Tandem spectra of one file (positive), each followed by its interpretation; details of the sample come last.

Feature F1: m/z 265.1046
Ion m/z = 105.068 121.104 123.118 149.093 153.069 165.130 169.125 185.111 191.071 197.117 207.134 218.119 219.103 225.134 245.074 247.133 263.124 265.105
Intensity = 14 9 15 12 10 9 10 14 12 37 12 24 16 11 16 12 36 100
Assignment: Best ion formula, uncertain: C12H18NaO5+. The call may need more than this one scan. RT 186 s.

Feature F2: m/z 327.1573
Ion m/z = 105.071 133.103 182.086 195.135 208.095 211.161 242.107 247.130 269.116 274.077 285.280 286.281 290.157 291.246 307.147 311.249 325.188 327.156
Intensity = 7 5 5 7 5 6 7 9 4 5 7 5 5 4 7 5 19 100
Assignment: Best ion formula, uncertain: C18H24NaO4+. Another ion of the same compound would help confirm this. RT 200 s.

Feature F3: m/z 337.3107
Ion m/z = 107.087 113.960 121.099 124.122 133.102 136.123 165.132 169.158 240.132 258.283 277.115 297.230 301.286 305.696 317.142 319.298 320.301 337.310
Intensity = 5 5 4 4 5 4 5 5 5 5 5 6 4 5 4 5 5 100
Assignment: Best ion formula, uncertain: C22H41O2+. RT 483 s.

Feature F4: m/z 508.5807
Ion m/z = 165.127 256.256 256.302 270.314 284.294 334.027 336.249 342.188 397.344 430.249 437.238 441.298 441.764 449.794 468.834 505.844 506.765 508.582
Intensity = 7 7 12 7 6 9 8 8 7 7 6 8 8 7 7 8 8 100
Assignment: Best ion formula, uncertain: C35H74N+. RT 582 s.

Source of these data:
Organism: Cyanobacteria
Acquired on: maXis
Preparation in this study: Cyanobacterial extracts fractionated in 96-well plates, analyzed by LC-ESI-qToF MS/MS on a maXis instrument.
Method: LC-ESI-qToF MS/MS, maXis
Title: Cyanobacteria
